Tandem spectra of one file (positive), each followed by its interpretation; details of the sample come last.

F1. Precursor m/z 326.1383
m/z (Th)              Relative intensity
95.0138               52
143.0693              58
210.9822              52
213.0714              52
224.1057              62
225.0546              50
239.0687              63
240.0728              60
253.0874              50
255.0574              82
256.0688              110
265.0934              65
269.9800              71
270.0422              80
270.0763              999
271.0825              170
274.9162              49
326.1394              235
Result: Ion formula probably C19H20NO4+. This scan alone may not settle the call. Elutes at 6.2 min.
Ranked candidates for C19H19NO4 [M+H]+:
  Junosine, CC(C)=CCc1c(O)cc2c(c1O)c(=O)c1cccc(O)c1n2C, p=0.10
  Glycocitrine-I, CC(C)=CCc1c(O)cc(O)c2c(=O)c3cccc(O)c3n(C)c12, p=0.06
  Buxifoliadine C, COc1cc2[nH]c3c(O)cccc3c(=O)c2c(O)c1CC=C(C)C, p=0.06
  none of these, p=0.78
Peaks:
  95.0138 C5H3O2+
  225.0546 C14H9O3+
  270.0763 C15H12NO4+ (C4H8 lost)
  326.1394 C19H20NO4+ (precursor)

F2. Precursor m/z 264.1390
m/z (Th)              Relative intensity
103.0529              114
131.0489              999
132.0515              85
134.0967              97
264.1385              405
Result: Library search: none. Tentative formulas, best first: C18H18NO+ 0.85. Assuming C18H18NO+: main product ions: 134.0967 C9H12N+, 131.0489 C9H7O+. Elutes at 6.3 min.

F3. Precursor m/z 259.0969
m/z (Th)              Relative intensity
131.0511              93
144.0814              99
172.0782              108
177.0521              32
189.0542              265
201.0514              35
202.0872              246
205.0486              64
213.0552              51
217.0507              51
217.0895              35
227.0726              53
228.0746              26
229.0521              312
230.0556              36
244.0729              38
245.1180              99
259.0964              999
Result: Ion formula C15H15O4+; adduct and structure open. This scan alone may not settle the call. Elutes at 6.3 min.

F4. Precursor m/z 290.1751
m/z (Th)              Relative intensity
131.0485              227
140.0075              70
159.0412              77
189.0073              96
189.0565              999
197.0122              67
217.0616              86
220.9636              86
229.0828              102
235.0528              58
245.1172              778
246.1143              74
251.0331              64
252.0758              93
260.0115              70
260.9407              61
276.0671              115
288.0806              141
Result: Ion formula probably C17H24NO3+. Some main peaks are unassigned, so the spectrum may be mixed. Elutes at 6.3 min.

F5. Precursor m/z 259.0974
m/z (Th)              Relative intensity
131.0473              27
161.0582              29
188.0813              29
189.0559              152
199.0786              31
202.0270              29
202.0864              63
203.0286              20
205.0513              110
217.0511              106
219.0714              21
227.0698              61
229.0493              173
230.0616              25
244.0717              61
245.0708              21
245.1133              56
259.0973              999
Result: Ion C15H15O4+, likely [M+H]+ of C15H14O4; structure open. Elutes at 6.3 min.

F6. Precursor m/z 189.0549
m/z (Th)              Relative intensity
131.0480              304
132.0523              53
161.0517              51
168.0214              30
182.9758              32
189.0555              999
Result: Ion formula C11H9O3+; adduct and structure open. This scan alone may not settle the call. Elutes at 6.3 min.

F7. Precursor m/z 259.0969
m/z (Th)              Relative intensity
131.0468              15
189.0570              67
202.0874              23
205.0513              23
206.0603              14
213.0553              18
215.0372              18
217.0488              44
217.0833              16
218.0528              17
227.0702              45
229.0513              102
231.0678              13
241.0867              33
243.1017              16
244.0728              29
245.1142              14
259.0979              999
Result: Ion formula C15H15O4+; adduct and structure open. Elutes at 6.4 min.

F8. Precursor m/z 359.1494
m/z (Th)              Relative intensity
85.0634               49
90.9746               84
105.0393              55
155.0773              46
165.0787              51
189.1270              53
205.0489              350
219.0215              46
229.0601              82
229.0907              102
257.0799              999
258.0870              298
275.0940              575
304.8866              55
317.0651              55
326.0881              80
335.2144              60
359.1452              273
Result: Ion C20H23O6+, likely [M+H]+ of C20H22O6; structure open. Elutes at 6.4 min.

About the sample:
Organism: Citrus sinensis
MS platform: maXis 4G
Preparation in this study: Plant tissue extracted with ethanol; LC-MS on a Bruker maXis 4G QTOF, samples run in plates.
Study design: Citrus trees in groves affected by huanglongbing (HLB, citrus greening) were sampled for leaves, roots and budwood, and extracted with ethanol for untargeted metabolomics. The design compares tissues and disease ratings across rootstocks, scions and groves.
Sample: health: Sick; strain: Valencia; hlb disease rating: 4; genotype: rootstock: Swingle; material: Leaf
Project: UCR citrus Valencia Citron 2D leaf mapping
